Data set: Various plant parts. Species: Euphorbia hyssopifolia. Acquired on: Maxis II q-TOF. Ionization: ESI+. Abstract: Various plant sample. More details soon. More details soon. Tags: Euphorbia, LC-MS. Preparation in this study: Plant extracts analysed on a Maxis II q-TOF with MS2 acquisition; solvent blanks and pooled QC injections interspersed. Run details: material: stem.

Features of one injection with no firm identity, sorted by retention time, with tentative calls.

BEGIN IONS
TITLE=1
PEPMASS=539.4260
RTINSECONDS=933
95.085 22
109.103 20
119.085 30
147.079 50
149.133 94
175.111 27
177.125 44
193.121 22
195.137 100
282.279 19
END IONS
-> By mass alone: 109.103 C8H13+.

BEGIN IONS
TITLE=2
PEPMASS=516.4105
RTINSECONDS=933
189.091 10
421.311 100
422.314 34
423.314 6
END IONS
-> Tentative formulas, best first: C32H54NO4+ (81% of fragment height).

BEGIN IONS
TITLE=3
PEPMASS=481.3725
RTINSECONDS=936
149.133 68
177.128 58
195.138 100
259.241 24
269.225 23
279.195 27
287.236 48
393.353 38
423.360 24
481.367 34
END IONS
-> Tentative composition C32H49O3+. (p = 0.86).
Peaks:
  481.367 C32H49O3+ precursor
  423.360 C30H47O+ loss of C2H2O2
  393.353 C29H45+ loss of C3H4O3
  287.236 C20H31O+
  279.195 C17H27O3+
  269.225 C20H29+
  259.241 C19H31+
  195.138 C12H19O2+
  177.128 C12H17O+

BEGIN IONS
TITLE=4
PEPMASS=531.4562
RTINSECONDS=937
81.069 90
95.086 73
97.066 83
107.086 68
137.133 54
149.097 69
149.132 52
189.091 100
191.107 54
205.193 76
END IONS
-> Tentative formulas, best first: C33H59N2O3+ (100% of fragment height). By mass alone: 137.133 C10H17+, 95.086 C7H11+.

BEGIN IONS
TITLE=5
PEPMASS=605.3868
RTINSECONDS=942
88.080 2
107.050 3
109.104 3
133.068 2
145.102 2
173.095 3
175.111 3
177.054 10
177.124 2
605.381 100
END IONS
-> Not annotated.

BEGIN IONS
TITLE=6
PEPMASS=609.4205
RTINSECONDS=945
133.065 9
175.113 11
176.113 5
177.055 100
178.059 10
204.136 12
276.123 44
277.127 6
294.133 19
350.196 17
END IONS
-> Tentative composition C38H57O6+. This scan alone may not settle the call. (p = 0.77).
Peaks:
  177.055 C10H9O3+
  175.113 C12H15O+
  133.065 C9H9O+

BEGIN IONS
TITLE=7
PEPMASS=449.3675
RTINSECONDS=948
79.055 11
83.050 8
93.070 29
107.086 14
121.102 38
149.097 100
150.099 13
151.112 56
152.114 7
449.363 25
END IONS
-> Tentative formulas, best first: C28H49O4+ (85% of fragment height). By mass alone: 93.070 C7H9+.

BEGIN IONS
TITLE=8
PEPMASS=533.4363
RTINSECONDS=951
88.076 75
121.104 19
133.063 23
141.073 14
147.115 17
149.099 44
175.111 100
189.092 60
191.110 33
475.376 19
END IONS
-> By mass alone: 88.076 C4H10NO+.

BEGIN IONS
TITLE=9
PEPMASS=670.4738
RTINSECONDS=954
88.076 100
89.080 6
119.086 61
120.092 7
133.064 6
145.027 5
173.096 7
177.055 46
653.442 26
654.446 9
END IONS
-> Tentative composition C40H64NO7+. (p = 0.51).
Peaks:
  653.442 C40H61O7+ loss of NH3
  177.055 C10H9O3+
  173.096 C12H13O+
  145.027 C9H5O2+
  133.064 C9H9O+
  119.086 C9H11+
  88.076 C4H10NO+

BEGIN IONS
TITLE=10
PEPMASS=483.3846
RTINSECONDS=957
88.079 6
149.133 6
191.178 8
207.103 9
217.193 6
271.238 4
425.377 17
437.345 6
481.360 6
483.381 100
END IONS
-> Ion formula C32H51O3+; adduct and structure open. This scan alone may not settle the call. (p = 0.94).
Peaks:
  483.381 C32H51O3+ precursor
  437.345 C30H45O2+ loss of C2H6O
  425.377 C30H49O+ loss of C2H2O2
  217.193 C16H25+
  207.103 C12H15O3+
  191.178 C14H23+

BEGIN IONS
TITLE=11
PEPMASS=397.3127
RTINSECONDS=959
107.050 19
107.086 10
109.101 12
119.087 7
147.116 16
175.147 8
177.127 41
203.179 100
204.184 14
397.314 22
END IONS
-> Tentative composition C27H41O2+. This scan alone may not settle the call. (p = 0.82).
Peaks:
  397.314 C27H41O2+ precursor
  203.179 C15H23+
  177.127 C12H17O+
  175.147 C13H19+
  119.087 C9H11+
  109.101 C8H13+
  107.086 C8H11+
  107.050 C7H7O+

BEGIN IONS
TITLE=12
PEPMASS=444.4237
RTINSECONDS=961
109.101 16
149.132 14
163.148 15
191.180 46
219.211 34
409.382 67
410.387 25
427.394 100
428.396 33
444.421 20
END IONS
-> Ion formula C30H54NO+; adduct and structure open. This scan alone may not settle the call. (p = 0.97).
Peaks:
  444.421 C30H54NO+ precursor
  427.394 C30H51O+ loss of NH3
  409.382 C30H49+ loss of H2O + NH3
  219.211 C16H27+
  191.180 C14H23+
  163.148 C12H19+
  109.101 C8H13+
Possible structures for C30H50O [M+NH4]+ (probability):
  beta-amyrin, CC1(C)CCC2(C)CCC3(C)C(=CCC4C5(C)CCC(O)C(C)(C)C5CCC43C)C2C1: 20%
  CC(C)C1=C2CCC3(C)C(CCC4C5(C)CCC(O)C(C)(C)C5CCC43C)C2(C)CC1: 4%
  not listed: 76%

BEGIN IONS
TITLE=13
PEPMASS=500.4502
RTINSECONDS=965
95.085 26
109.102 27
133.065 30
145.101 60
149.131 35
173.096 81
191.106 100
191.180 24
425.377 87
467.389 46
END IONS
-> Tentative formulas, best first: C33H58NO2+ (90% of fragment height). By mass alone: 109.102 C8H13+.

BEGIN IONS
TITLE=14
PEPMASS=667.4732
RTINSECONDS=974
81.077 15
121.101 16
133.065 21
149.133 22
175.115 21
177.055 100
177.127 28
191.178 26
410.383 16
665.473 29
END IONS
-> Tentative composition C40H63N2O6+. Another ion of the same compound would help confirm this. (p = 0.51).
Peaks:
  410.383 C29H48N+
  177.127 C12H17O+
  177.055 C10H9O3+
  133.065 C9H9O+

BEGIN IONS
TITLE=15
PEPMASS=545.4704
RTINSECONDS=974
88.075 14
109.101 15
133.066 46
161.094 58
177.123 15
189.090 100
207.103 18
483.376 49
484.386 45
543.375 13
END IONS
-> Tentative formulas, best first: C34H61N2O3+ (77% of fragment height). By mass alone: 88.075 C4H10NO+.

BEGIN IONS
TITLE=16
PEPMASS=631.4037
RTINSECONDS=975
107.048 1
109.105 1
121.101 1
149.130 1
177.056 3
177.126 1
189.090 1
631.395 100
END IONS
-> Tentative composition C38H56NaO6+. Another ion of the same compound would help confirm this. (p = 0.81).
Peaks:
  631.395 C38H56NaO6+ precursor
  177.056 C10H9O3+

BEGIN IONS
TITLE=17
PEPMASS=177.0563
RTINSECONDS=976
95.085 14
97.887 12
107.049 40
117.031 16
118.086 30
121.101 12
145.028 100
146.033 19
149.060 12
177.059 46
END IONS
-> Likely formula C10H8O3 ([M+H]+, ion C10H9O3+). (p = 0.71).
Peaks:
  149.060 C9H9O2+ loss of CO
  145.028 C9H5O2+ loss of CH4O
  107.049 C7H7O+ loss of C3H2O2

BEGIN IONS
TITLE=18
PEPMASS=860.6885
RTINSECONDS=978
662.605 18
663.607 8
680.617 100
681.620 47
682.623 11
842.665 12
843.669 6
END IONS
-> Tentatively the lipid HexCer 42:1;O5 (C48H93NO11, [M+H]+). (p = 0.65).
Peaks:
  842.665 C48H92NO10+ loss of H2O
  680.617 C42H82NO5+
  662.605 C42H80NO4+

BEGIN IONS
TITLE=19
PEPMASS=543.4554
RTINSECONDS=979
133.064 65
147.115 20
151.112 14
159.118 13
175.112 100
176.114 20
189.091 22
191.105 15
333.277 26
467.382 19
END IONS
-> Tentative composition C34H59N2O3+. This scan alone may not settle the call. (p = 0.80).
Peaks:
  333.277 C22H37O2+
  191.105 C12H15O2+
  189.091 C12H13O2+
  175.112 C12H15O+
  159.118 C12H15+
  151.112 C10H15O+
  133.064 C9H9O+

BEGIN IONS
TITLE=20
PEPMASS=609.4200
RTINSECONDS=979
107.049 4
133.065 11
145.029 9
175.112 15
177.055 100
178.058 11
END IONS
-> Tentative composition C38H57O6+. (p = 0.85).
Peaks:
  177.055 C10H9O3+
  175.112 C12H15O+
  145.029 C9H5O2+
  133.065 C9H9O+
  107.049 C7H7O+

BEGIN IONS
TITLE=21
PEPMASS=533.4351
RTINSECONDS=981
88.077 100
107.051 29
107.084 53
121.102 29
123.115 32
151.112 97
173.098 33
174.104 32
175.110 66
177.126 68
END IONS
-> Tentative formulas, best first: C32H57N2O4+ (95% of fragment height). By mass alone: 88.077 C4H10NO+.

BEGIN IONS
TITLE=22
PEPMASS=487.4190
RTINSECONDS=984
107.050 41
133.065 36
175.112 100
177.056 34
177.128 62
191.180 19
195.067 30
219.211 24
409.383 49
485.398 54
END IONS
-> Tentative composition C32H55O3+. This scan alone may not settle the call. (p = 0.64).
Peaks:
  409.383 C30H49+ loss of C2H6O3
  219.211 C16H27+
  191.180 C14H23+
  177.128 C12H17O+
  177.056 C10H9O3+
  175.112 C12H15O+
  133.065 C9H9O+
  107.050 C7H7O+

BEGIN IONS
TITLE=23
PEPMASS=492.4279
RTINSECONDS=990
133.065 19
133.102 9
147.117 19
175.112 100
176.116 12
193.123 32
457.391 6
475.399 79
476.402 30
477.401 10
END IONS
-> Tentative formulas, best first: C27H58NO6+ (92% of fragment height). Under C27H58NO6+: assigned ions: 475.399 C27H55O6+, 457.391 C27H53O5+, 193.123 C12H17O2+, 175.112 C12H15O+, 133.102 C10H13+, 133.065 C9H9O+. Losses from the precursor: NH3 to 475.399.

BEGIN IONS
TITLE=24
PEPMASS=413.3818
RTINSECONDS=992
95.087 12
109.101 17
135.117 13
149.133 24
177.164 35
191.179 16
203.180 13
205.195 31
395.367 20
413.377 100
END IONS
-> Likely formula C29H48O ([M+H]+, ion C29H49O+). (p = 0.77).
Peaks:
  413.377 C29H49O+ precursor
  395.367 C29H47+ loss of H2O
  205.195 C15H25+
  203.180 C15H23+
  191.179 C14H23+
  177.164 C13H21+
  135.117 C10H15+
  109.101 C8H13+
  95.087 C7H11+

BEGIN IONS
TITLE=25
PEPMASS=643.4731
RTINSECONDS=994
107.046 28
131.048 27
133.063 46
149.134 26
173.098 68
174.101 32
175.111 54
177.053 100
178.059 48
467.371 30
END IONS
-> Not annotated.

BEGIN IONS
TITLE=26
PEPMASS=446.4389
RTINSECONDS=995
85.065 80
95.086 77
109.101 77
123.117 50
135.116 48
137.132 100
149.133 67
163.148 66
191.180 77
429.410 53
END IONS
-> Likely formula C30H52O ([M+NH4]+, ion C30H56NO+). This scan alone may not settle the call. (p = 0.81).
Peaks:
  429.410 C30H53O+ loss of NH3
  191.180 C14H23+
  163.148 C12H19+
  137.132 C10H17+
  135.116 C10H15+
  109.101 C8H13+
  95.086 C7H11+
  85.065 C5H9O+

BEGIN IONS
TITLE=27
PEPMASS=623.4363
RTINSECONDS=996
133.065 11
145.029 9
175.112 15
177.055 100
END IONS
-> Tentative composition C39H59O6+. (p = 0.65).
Peaks:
  177.055 C10H9O3+
  175.112 C12H15O+
  145.029 C9H5O2+
  133.065 C9H9O+

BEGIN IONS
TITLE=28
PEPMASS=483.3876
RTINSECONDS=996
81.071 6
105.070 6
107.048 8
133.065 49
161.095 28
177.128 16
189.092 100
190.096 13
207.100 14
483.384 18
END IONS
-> Tentative composition C32H51O3+. This scan alone may not settle the call. (p = 0.74).
Peaks:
  483.384 C32H51O3+ precursor
  207.100 C12H15O3+
  189.092 C12H13O2+
  177.128 C12H17O+
  161.095 C11H13O+
  133.065 C9H9O+
  107.048 C7H7O+
  105.070 C8H9+
  81.071 C6H9+

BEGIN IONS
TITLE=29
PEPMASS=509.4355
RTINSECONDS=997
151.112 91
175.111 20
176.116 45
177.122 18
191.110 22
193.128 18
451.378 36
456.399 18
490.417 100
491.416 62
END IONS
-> Tentative composition C30H57N2O4+. This scan alone may not settle the call. (p = 0.76).
Peaks:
  491.416 C30H55N2O3+ loss of H2O
  451.378 C28H51O4+ loss of C2H6N2
  175.111 C12H15O+
  151.112 C10H15O+

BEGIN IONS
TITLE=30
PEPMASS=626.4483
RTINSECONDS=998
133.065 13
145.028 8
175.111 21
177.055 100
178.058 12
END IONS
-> Likely formula C38H56O6 ([M+NH4]+, ion C38H60NO6+). (p = 0.80).
Peaks:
  177.055 C10H9O3+
  175.111 C12H15O+
  145.028 C9H5O2+
  133.065 C9H9O+

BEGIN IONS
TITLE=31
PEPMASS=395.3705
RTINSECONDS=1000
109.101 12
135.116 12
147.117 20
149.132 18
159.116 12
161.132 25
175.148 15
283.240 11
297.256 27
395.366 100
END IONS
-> Tentative composition C29H47+. (p = 0.80).
Peaks:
  395.366 C29H47+ precursor
  297.256 C22H33+ loss of C7H14
  283.240 C21H31+
  175.148 C13H19+
  161.132 C12H17+
  159.116 C12H15+
  135.116 C10H15+
  109.101 C8H13+

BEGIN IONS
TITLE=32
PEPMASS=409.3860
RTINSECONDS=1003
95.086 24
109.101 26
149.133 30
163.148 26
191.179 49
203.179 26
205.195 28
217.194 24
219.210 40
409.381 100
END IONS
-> Ion formula C30H49+; adduct and structure open. This scan alone may not settle the call. (p = 0.95).
Peaks:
  409.381 C30H49+ precursor
  219.210 C16H27+
  217.194 C16H25+
  205.195 C15H25+
  203.179 C15H23+
  191.179 C14H23+
  163.148 C12H19+
  109.101 C8H13+
  95.086 C7H11+

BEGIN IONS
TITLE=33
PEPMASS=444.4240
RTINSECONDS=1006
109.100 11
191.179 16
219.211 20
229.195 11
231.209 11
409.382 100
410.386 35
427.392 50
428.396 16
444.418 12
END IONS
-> Likely formula C30H50O ([M+NH4]+, ion C30H54NO+). (p = 0.86).
Peaks:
  444.418 C30H54NO+ precursor
  427.392 C30H51O+ loss of NH3
  409.382 C30H49+ loss of H2O + NH3
  231.209 C17H27+
  229.195 C17H25+
  219.211 C16H27+
  191.179 C14H23+
  109.100 C8H13+

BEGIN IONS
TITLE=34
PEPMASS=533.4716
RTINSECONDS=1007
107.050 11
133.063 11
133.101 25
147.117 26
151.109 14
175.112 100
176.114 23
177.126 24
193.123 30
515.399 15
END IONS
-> Tentative formulas, best first: C33H61N2O3+ (92% of fragment height).
